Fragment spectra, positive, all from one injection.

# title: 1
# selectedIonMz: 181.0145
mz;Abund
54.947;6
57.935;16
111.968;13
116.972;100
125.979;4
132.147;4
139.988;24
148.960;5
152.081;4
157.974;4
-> Likely inorganic or metal-containing ion. (p = 0.80). RT 8.3 min.

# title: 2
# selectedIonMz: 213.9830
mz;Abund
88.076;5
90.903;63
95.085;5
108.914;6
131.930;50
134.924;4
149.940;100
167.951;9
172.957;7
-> Likely inorganic or metal-containing ion. (p = 0.80). RT 8.3 min.

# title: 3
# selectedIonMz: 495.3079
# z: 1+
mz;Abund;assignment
57.070;8;C4H9+
81.070;10;C6H9+
95.086;11;C7H11+
97.101;8;C7H13+
98.984;100;H4O4P+
155.011;83;C3H8O5P+
158.806;6;
173.022;23;C3H10O6P+
-> C24H48O8P+; most likely C24H47O8P as [M+H]+. No structure assigned. (p = 0.97). RT 8.1 min.

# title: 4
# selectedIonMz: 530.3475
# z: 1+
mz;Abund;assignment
57.070;10;C4H9+
85.065;12;C5H9O+
91.054;18;C7H7+
111.080;7;C7H11O+
127.075;9;C7H11O2+
133.101;100;C10H13+
149.096;24;C10H13O+
153.091;6;C9H13O2+
171.102;16;C9H15O3+
189.112;21;C9H17O4+
-> C31H48NO6+; most likely C31H44O6 as [M+NH4]+. No structure assigned. (p = 0.90). RT 8.3 min.

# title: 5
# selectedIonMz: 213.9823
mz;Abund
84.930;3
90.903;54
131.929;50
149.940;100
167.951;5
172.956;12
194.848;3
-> Likely inorganic or metal-containing ion. (p = 0.80). RT 8.5 min.

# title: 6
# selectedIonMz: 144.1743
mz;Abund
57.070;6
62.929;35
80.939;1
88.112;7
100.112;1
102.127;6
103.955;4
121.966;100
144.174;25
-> Best ion formula, uncertain: C9H22N+. Much of the strong signal is not assigned to this ion. RT 8.4 min.

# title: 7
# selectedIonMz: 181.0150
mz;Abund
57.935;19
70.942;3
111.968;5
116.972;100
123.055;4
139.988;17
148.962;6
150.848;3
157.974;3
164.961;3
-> Likely inorganic or metal-containing ion. (p = 0.80). RT 8.2 min.

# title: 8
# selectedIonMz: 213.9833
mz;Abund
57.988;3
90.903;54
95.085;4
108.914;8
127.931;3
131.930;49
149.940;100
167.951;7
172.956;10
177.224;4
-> Likely inorganic or metal-containing ion. (p = 0.80). RT 8.4 min.

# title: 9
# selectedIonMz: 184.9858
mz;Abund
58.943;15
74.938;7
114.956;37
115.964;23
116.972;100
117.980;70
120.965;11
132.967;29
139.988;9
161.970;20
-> Likely inorganic or metal-containing ion. (p = 0.80). RT 8.4 min.

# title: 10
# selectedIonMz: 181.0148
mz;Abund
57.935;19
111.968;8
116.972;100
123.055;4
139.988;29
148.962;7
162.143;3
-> Likely inorganic or metal-containing ion. (p = 0.80). RT 8.3 min.

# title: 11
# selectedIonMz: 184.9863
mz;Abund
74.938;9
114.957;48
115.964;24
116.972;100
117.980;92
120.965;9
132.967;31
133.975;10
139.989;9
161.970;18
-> Likely inorganic or metal-containing ion. (p = 0.80). RT 8.1 min.

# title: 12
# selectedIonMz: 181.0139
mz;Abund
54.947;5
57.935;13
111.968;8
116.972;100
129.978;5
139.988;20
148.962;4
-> Likely inorganic or metal-containing ion. (p = 0.80). RT 8.5 min.

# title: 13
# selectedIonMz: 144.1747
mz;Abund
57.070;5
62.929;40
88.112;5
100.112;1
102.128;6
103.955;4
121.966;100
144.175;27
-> Best ion formula, uncertain: C9H22N+. Much of the strong signal is not assigned to this ion. RT 8.2 min.

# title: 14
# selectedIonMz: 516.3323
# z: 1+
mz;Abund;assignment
57.070;10;C4H9+
85.065;11;C5H9O+
91.054;15;C7H7+
111.080;9;C7H11O+
127.075;8;C7H11O2+
133.101;100;C10H13+
149.096;29;C10H13O+
153.091;8;C9H13O2+
171.102;16;C9H15O3+
189.112;17;C9H17O4+
-> C30H46NO6+; most likely C30H42O6 as [M+NH4]+. No structure assigned. (p = 0.75). RT 8.2 min.

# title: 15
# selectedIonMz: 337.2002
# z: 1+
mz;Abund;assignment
55.054;26;C4H7+
57.070;26;C4H9+
79.054;30;C6H7+
81.070;36;C6H9+
85.065;30;C5H9O+
111.080;31;C7H11O+
133.101;38;C10H13+
149.096;100;C10H13O+ loss of C9H16O4
153.091;23;C9H13O2+ loss of C10H16O3
171.102;27;C9H15O3+ loss of C10H14O2
-> C19H29O5+; most likely C19H28O5 as [M+H]+. No structure assigned. This scan alone may not settle the call. (p = 0.79). RT 8.2 min.

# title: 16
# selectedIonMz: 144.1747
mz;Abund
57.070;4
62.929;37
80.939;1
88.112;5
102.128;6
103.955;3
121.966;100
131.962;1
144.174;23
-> Best ion formula, uncertain: C9H22N+. Much of the strong signal is not assigned to this ion. RT 8.3 min.

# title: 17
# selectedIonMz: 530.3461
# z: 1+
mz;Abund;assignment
57.070;10;C4H9+
85.064;10;C5H9O+
91.054;18;C7H7+
111.080;6;C7H11O+
127.075;6;C7H11O2+
133.101;100;C10H13+
149.096;20;C10H13O+
171.101;16;C9H15O3+
189.112;21;C9H17O4+
485.287;6;
-> C31H48NO6+; most likely C31H44O6 as [M+NH4]+. No structure assigned. This scan alone may not settle the call. (p = 0.74). RT 8.5 min.

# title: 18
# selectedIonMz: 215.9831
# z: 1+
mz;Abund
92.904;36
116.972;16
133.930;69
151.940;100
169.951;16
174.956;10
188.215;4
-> Likely inorganic or metal-containing ion. (p = 0.80). RT 8.2 min.

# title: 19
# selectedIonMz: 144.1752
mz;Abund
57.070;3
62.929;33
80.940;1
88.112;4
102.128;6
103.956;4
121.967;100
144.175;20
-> Best ion formula, uncertain: C9H22N+. Much of the strong signal is not assigned to this ion. RT 8.2 min.

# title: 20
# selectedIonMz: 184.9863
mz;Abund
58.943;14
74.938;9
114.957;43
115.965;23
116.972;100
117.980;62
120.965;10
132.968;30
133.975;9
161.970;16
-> Likely inorganic or metal-containing ion. (p = 0.80). RT 8.2 min.

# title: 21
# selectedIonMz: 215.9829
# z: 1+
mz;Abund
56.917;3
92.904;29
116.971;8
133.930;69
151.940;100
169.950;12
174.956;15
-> Likely inorganic or metal-containing ion. (p = 0.80). RT 8.4 min.

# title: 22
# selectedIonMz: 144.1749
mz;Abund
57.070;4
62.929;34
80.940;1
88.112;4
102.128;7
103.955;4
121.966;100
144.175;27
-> Best ion formula, uncertain: C9H22N+. Much of the strong signal is not assigned to this ion. RT 8.4 min.

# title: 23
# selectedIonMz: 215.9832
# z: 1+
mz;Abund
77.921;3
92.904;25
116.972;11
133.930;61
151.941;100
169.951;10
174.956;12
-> Likely inorganic or metal-containing ion. (p = 0.80). RT 8.3 min.

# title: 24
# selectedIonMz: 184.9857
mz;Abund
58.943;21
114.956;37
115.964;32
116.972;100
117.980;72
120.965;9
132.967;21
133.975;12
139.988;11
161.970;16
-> Likely inorganic or metal-containing ion. (p = 0.80). RT 8.3 min.

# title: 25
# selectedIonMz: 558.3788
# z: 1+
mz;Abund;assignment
52.070;5;
57.070;12;C4H9+
74.096;100;C4H12N+
80.017;6;
83.054;6;
133.101;15;C10H13+
336.662;6;
491.163;7;
-> Best ion formula, uncertain: C33H52NO6+. This scan alone may not settle the call. (p = 0.73). RT 8.2 min.

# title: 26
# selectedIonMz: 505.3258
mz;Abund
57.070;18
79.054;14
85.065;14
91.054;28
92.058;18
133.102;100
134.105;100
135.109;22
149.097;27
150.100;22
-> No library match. No confident formula. Fragments with one fitting formula: 149.097 C10H13O+, 133.102 C10H13+, 91.054 C7H7+, 79.054 C6H7+, 57.070 C4H9+. RT 8.2 min.

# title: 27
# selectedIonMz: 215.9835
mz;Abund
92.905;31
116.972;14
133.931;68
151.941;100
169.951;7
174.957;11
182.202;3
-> Likely inorganic or metal-containing ion. (p = 0.80). RT 8.1 min.

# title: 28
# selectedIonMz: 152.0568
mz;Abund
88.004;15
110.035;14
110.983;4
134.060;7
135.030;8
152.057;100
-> Ion formula C5H6N5O+; adduct and structure open. This scan alone may not settle the call. RT 8.2 min.

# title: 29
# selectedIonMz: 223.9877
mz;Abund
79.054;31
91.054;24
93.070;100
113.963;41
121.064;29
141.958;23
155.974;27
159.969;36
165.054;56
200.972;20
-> Likely inorganic or metal-containing ion. (p = 0.80). RT 8.4 min.

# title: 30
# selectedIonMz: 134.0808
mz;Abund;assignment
54.037;5;
55.060;5;
56.050;19;C3H6N+ loss of C2H6O3
57.034;32;C3H5O+ loss of C2H7NO2
72.936;6;
86.060;19;C4H8NO+ loss of CH4O2
87.044;9;C4H7O2+ loss of CH5NO
104.070;17;C4H10NO2+ loss of CH2O
116.070;33;C5H10NO2+ loss of H2O
134.081;100;C5H12NO3+ (precursor)
-> C5H12NO3+; most likely C5H11NO3 as [M+H]+. No structure assigned. This scan alone may not settle the call. (p = 0.77). RT 8.5 min.
Possible structures for C5H11NO3 [M+H]+ (probability): [4-(hydroxymethyl)-1,3-oxazolidin-4-yl]methanol, OCC1(CO)COCN1 (0.22) | 6-amino-1,3-dioxepan-5-ol, NC1COCOCC1O (0.04) | something else (0.74)

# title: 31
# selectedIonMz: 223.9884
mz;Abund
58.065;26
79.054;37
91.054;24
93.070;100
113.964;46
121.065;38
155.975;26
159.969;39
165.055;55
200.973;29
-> Likely inorganic or metal-containing ion. (p = 0.80). RT 8.3 min.

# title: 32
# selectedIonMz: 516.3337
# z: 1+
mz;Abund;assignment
57.070;13;C4H9+
85.029;6;C4H5O2+
85.065;12;C5H9O+
91.055;19;C7H7+
127.076;7;C7H11O2+
133.102;100;C10H13+
149.096;28;C10H13O+
153.091;6;C9H13O2+
171.102;20;C9H15O3+
189.113;24;C9H17O4+
-> C30H46NO6+; most likely C30H42O6 as [M+NH4]+. No structure assigned. (p = 0.75). RT 8.1 min.

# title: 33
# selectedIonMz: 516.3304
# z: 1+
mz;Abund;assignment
57.070;12;C4H9+
79.054;8;C6H7+
85.065;8;C5H9O+
91.054;18;C7H7+
133.101;100;C10H13+
149.095;19;C10H13O+
153.090;8;
171.101;16;C9H15O3+
189.111;21;
485.286;8;
-> Best ion formula, uncertain: C30H46NO6+. This scan alone may not settle the call. (p = 0.67). RT 8.4 min.

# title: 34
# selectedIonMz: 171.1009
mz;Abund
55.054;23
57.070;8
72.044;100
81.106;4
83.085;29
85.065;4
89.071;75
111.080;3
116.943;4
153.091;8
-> Ion formula C9H15O3+; adduct and structure open. Much of the strong signal is not assigned to this ion. RT 8.2 min.

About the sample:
Species: Mus musculus
Mass spectrometer: Q Exactive
Strain: C57BL/6J
Material: feces
Method: Q Exactive
Study: Hyperglycemic Gut Antibiotic Resilience
Repository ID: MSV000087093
